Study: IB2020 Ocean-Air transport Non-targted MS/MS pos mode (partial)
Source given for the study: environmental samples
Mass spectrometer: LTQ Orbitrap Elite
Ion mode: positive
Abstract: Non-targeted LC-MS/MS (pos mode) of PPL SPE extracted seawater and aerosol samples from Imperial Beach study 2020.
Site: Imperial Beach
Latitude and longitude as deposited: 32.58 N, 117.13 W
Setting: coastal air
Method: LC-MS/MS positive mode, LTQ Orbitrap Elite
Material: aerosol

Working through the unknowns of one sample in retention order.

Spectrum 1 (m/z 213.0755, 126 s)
109.0638; 6 "C7H9O+ loss of C3H4O4" / 111.0431; 5 "C6H7O2+ loss of C4H6O3" / 121.0644; 13 "C8H9O+ loss of C2H4O4" / 123.0794; 7 "C8H11O+ loss of C2H2O4" / 125.0587; 8 "C7H9O2+ loss of C3H4O3" / 135.0429; 7 "C8H7O2+ loss of C2H6O3" / 139.0753; 11 "C8H11O2+ loss of C2H2O3" / 149.0591; 20 "C9H9O2+ loss of CH2O2 + H2O" / 151.0737; 22 / 153.0541; 29 "C8H9O3+ loss of C2H4O2" / 167.0698; 100 "C9H11O3+ loss of CH2O2" / 177.0548; 8 "C10H9O3+ loss of 2 H2O" / 177.0898; 5 / 177.1015; 6 / 185.0941; 5 / 195.0644; 53 "C10H11O4+ loss of H2O" / 195.1127; 7 / 213.0750; 88 "C10H13O5+ (precursor)"
Likely formula C10H12O5 ([M+H]+, ion C10H13O5+).

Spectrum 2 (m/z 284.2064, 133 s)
89.0593; 41 "C4H9O2+ loss of C8H21NO4" / 133.0856; 63 "C6H13O3+ loss of C6H17NO3" / 151.0962; 9 "C6H15O4+ loss of C6H15NO2" / 177.1118; 14 / 195.1224; 7 "C8H19O5+ loss of C4H11NO" / 239.1484; 100 "C10H23O6+ loss of C2H7N"
Tentatively 3,6,9,12,15-Pentaoxaheptadecan-1-ol, CCOCCOCCOCCOCCOCCO (C12H26O6, [M+NH4]+).
Possible structures for C12H26O6 [M+NH4]+ (probability): 3,6,9,12,15-Pentaoxaheptadecan-1-ol, CCOCCOCCOCCOCCOCCO (0.55) | something else (0.45)

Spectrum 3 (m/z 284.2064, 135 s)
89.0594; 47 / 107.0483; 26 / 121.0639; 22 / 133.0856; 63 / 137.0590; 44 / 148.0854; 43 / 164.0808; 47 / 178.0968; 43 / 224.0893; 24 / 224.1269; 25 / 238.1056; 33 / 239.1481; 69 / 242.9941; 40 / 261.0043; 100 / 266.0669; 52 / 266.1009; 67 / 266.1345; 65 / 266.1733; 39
Composition C12H30NO6+; not identified further. A better scan would help confirm this.

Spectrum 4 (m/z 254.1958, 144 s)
59.0498; 6 "C3H7O+ loss of C8H21NO4" / 89.0593; 21 "C4H9O2+ loss of C7H19NO3" / 103.0748; 48 "C5H11O2+ loss of C6H17NO3" / 133.0851; 24 "C6H13O3+ loss of C5H15NO2" / 136.0745; 6 / 147.1011; 16 / 165.1122; 5 "C7H17O4+ loss of C4H11NO" / 177.1117; 6 "C8H17O4+ loss of C3H11NO" / 194.0800; 6 / 208.0967; 11 / 209.1378; 100 "C9H21O5+ loss of C2H7N" / 218.1168; 5 / 222.0393; 9 / 222.0747; 10 / 222.1117; 5 / 236.0903; 21 / 236.1267; 25 / 236.1628; 16
Likely formula C11H24O5 ([M+NH4]+, ion C11H28NO5+).
Possible structures for C11H24O5 [M+NH4]+ (probability): 1-[2-[2-(2-ethoxyethoxy)ethoxy]ethoxy]-2-methoxyethane, CCOCCOCCOCCOCCOC (0.15) | something else (0.85)

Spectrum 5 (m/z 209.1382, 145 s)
59.0488; 28 "C3H7O+ loss of C6H14O4" / 89.0593; 48 "C4H9O2+ loss of C5H12O3" / 103.0749; 100 "C5H11O2+ loss of C4H10O3" / 107.0697; 4 "C4H11O3+ loss of C5H10O2" / 121.0644; 5 "C8H9O+ loss of CH12O4" / 133.0856; 29 "C6H13O3+ loss of C3H8O2" / 135.0800; 8 / 147.1012; 9 "C7H15O3+ loss of C2H6O2" / 149.0593; 8 / 163.0750; 13 / 165.1116; 4 "C7H17O4+ loss of C2H4O" / 167.0699; 6 / 181.0852; 7 / 191.0692; 8 / 209.1398; 25 "C9H21O5+ (precursor)"
Likely COCCOCCOCCOCCO (C9H20O5, [M+H]+). Class: Organooxygen compounds.
Possible structures for C9H20O5 [M+H]+ (probability): COCCOCCOCCOCCO (0.80) | something else (0.20)

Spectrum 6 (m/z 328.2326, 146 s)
89.0593; 75 "C4H9O2+" / 107.0698; 7 "C4H11O3+" / 133.0856; 100 "C6H13O3+ loss of C8H21NO4" / 177.1117; 35 "C8H17O4+ loss of C6H17NO3" / 195.1220; 10 "C8H19O5+ loss of C6H15NO2" / 239.1487; 12 "C10H23O6+ loss of C4H11NO" / 283.1744; 96 "C12H27O7+ loss of C2H7N"
Likely formula C14H30O7 ([M+NH4]+, ion C14H34NO7+).
Possible structures for C14H30O7 [M+NH4]+ (probability): CCOCCOCCOCCOCCOCCOCCO (0.61) | something else (0.39)

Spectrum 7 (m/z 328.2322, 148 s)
89.0593; 71 "C4H9O2+" / 107.0695; 7 "C4H11O3+" / 133.0855; 100 "C6H13O3+ loss of C8H21NO4" / 177.1116; 33 "C8H17O4+ loss of C6H17NO3" / 195.1224; 9 "C8H19O5+ loss of C6H15NO2" / 239.1481; 10 "C10H23O6+ loss of C4H11NO" / 283.1744; 93 "C12H27O7+ loss of C2H7N"
Likely formula C14H30O7 ([M+NH4]+, ion C14H34NO7+).
Possible structures for C14H30O7 [M+NH4]+ (probability): CCOCCOCCOCCOCCOCCOCCO (0.61) | something else (0.39)

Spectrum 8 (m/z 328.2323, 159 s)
89.0593; 69 "C4H9O2+" / 103.0389; 13 "C4H7O3+" / 107.0703; 10 "C4H11O3+" / 129.8477; 4 / 133.0856; 100 "C6H13O3+ loss of C8H21NO4" / 150.1284; 6 / 151.0964; 6 "C6H15O4+ loss of C8H19NO3" / 177.1116; 37 "C8H17O4+ loss of C6H17NO3" / 195.1230; 6 "C8H19O5+ loss of C6H15NO2" / 239.1486; 13 "C10H23O6+ loss of C4H11NO" / 268.0816; 4 / 283.1743; 96 "C12H27O7+ loss of C2H7N" / 295.8282; 6 / 299.2307; 4 / 310.0940; 7 / 310.1336; 6
Likely formula C14H30O7 ([M+NH4]+, ion C14H34NO7+). Class: Organooxygen compounds.
Possible structures for C14H30O7 [M+NH4]+ (probability): CCOCCOCCOCCOCCOCCOCCO (0.61) | something else (0.39)

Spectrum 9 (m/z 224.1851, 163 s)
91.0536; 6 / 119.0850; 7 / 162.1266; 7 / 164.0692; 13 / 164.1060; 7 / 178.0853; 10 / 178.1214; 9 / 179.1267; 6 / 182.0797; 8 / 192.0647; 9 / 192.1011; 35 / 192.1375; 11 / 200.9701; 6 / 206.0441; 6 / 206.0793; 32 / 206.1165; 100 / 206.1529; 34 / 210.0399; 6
Unknown.

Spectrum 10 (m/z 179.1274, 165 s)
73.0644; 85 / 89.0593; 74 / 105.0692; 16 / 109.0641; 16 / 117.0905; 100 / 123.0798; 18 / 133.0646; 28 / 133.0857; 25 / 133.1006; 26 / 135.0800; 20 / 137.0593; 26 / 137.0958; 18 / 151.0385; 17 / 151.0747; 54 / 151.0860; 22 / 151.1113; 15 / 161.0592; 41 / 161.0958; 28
Tentatively 2-[2-(2-Ethoxyethoxy)ethoxy]ethanol, CCOCCOCCOCCO (C8H18O4, [M+H]+).

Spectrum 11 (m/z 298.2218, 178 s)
59.0496; 9 "C3H7O+" / 89.0591; 37 "C4H9O2+" / 96.0439; 10 / 103.0748; 73 "C5H11O2+ loss of C8H21NO4" / 117.0543; 6 "C5H9O3+ loss of C8H23NO3" / 133.0853; 56 "C6H13O3+ loss of C7H19NO3" / 135.0804; 11 "C9H11O+ loss of C4H21NO5" / 147.1010; 39 "C7H15O3+ loss of C6H17NO3" / 164.0811; 11 / 177.1113; 14 / 184.1322; 11 "C10H18NO2+ loss of C3H14O4" / 224.1637; 7 / 253.1633; 100 "C11H25O6+ loss of C2H7N" / 266.0997; 7 / 280.0872; 8 / 280.1181; 10 / 280.1571; 11 / 280.1912; 8
Likely formula C13H28O6 ([M+NH4]+, ion C13H32NO6+).

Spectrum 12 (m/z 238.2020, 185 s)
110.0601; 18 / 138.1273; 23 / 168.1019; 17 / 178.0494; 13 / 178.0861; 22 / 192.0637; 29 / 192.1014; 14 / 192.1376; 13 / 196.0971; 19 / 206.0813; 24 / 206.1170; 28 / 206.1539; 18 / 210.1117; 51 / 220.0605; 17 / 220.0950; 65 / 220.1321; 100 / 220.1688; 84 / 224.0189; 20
Unknown.

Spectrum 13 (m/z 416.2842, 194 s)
89.0593; 69 "C4H9O2+" / 107.0699; 6 "C4H11O3+" / 133.0855; 100 "C6H13O3+" / 177.1117; 32 "C8H17O4+" / 283.1749; 4 "C12H27O7+ loss of C6H15NO2" / 327.2003; 5 "C14H31O8+ loss of C4H11NO" / 371.2265; 21 "C16H35O9+ loss of C2H7N"
Likely formula C18H38O9 ([M+NH4]+, ion C18H42NO9+).
Possible structures for C18H38O9 [M+NH4]+ (probability): 3,6,9,12,15,18,21,24-octaoxahexacosan-1-ol, CCOCCOCCOCCOCCOCCOCCOCCOCCO (0.41) | something else (0.59)

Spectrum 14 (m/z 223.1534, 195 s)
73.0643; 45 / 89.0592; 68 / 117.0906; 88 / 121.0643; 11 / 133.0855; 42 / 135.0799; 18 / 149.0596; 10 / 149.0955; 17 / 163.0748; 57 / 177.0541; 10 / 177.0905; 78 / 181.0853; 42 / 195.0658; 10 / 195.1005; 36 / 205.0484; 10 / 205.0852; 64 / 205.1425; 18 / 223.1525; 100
Likely 3,6,9,12-Tetraoxatetradecan-1-ol, CCOCCOCCOCCOCCO (C10H22O5, [M+H]+).

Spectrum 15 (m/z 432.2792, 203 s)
87.0436; 5 "C4H7O2+" / 89.0592; 80 "C4H9O2+" / 107.0698; 6 "C4H11O3+" / 133.0855; 100 "C6H13O3+" / 177.1117; 24 "C8H17O4+" / 415.2522; 4 "C18H39O10+ loss of NH3"
Likely Nonaethylene glycol, OCCOCCOCCOCCOCCOCCOCCOCCOCCO (C18H38O10, [M+NH4]+). Class: Organooxygen compounds.
Possible structures for C18H38O10 [M+NH4]+ (probability): Nonaethylene glycol, OCCOCCOCCOCCOCCOCCOCCOCCOCCO (0.88) | something else (0.12)

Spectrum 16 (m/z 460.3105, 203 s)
89.0592; 74 "C4H9O2+" / 107.0697; 5 "C4H11O3+" / 133.0854; 100 "C6H13O3+" / 177.1116; 29 "C8H17O4+" / 415.2522; 8 "C18H39O10+ loss of C2H7N"
Tentatively PEG-10EO, CCOCCOCCOCCOCCOCCOCCOCCOCCOCCO (C20H42O10, [M+NH4]+).
Possible structures for C20H42O10 [M+NH4]+ (probability): PEG-10EO, CCOCCOCCOCCOCCOCCOCCOCCOCCOCCO (0.54) | something else (0.46)

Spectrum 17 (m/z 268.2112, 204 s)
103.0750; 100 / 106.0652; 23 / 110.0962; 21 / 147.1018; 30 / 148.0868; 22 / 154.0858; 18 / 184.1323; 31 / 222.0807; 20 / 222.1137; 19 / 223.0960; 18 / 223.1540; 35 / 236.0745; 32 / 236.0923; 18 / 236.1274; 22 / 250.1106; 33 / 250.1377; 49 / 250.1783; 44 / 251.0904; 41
Composition C12H30NO5+; not identified further. A better scan would help confirm this.

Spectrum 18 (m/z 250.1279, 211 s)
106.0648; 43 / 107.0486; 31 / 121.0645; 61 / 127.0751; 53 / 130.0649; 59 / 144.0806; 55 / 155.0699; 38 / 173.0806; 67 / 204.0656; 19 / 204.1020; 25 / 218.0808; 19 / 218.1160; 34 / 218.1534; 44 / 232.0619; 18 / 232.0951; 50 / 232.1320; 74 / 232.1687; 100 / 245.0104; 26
Composition C10H20NO6+; not identified further. A better scan would help confirm this.

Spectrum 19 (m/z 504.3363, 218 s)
87.0437; 6 "C4H7O2+" / 89.0593; 80 "C4H9O2+" / 107.0698; 7 "C4H11O3+" / 131.0702; 4 "C6H11O3+" / 133.0856; 100 "C6H13O3+" / 177.1117; 26 "C8H17O4+"
Tentatively CCOCCOCCOCCOCCOCCOCCOCCOCCOCCOCCO (C22H46O11, [M+NH4]+). Class: Organooxygen compounds.
Possible structures for C22H46O11 [M+NH4]+ (probability): CCOCCOCCOCCOCCOCCOCCOCCOCCOCCOCCO (0.64) | OCCOCCOCCOCCOCCCCOCCOCCOCCOCCOCCO (0.03) | something else (0.33)

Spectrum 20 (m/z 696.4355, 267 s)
87.0437; 13 "C4H7O2+" / 89.0592; 100 "C4H9O2+" / 107.0695; 10 "C4H11O3+" / 131.0700; 7 "C6H11O3+" / 133.0855; 93 "C6H13O3+" / 177.1118; 19 "C8H17O4+"
Likely HO-PEG15-OH, OCCOCCOCCOCCOCCOCCOCCOCCOCCOCCOCCOCCOCCOCCOCCO (C30H62O16, [M+NH4]+).
Possible structures for C30H62O16 [M+NH4]+ (probability): HO-PEG15-OH, OCCOCCOCCOCCOCCOCCOCCOCCOCCOCCOCCOCCOCCOCCOCCO (0.89) | something else (0.11)

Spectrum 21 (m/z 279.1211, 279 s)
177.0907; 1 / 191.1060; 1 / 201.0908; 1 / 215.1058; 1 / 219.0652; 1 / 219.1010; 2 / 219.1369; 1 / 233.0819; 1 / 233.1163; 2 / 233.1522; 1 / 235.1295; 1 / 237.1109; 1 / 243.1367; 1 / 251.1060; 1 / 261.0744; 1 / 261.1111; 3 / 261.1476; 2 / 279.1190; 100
Mass differences fit H2O to 261.1111, CH2O2 to 233.1163, C2H4O2 to 219.1010, CH2O2 + H2O to 215.1058.

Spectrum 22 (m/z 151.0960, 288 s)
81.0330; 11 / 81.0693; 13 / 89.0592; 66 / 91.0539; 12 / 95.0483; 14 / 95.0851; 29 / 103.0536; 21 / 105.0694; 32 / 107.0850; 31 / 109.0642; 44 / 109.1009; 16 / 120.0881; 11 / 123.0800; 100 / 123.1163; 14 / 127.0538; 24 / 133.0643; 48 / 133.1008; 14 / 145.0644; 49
Composition C6H15O4+; not identified further. May be an in-source fragment.

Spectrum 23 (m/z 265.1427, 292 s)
100.0752; 10 / 149.0228; 6 "C8H5O3+ loss of C7H16O" / 161.0954; 4 "C11H13O+ loss of C4H8O3" / 177.0905; 3 "C11H13O2+ loss of C4H8O2" / 191.1062; 3 "C12H15O2+ loss of C3H6O2" / 201.1270; 4 "C14H17O+ loss of CH2O2 + H2O" / 205.0851; 9 "C12H13O3+ loss of C3H8O" / 205.1216; 8 "C13H17O2+ loss of C2H4O2" / 207.0645; 4 "C11H11O4+ loss of C4H10" / 207.1007; 6 "C12H15O3+ loss of C3H6O" / 219.1013; 5 "C13H15O3+ loss of C2H6O" / 219.1372; 11 "C14H19O2+ loss of CH2O2" / 229.1219; 5 "C15H17O2+ loss of 2 H2O" / 237.1097; 4 / 247.0960; 6 / 247.1319; 16 "C15H19O3+ loss of H2O" / 247.1892; 4 / 265.1410; 100 "C15H21O4+ (precursor)"
Likely formula C15H20O4 ([M+H]+, ion C15H21O4+).

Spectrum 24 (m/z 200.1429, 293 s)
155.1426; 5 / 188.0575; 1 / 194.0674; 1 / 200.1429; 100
Best ion formula, uncertain: C14H18N+.

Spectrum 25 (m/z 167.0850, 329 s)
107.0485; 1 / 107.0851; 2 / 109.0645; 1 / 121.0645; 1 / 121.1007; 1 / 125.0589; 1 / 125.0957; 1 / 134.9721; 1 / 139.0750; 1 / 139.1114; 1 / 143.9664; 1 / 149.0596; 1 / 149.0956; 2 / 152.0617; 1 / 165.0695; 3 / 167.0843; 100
Best ion formula, uncertain: C13H11+. May be an in-source fragment.
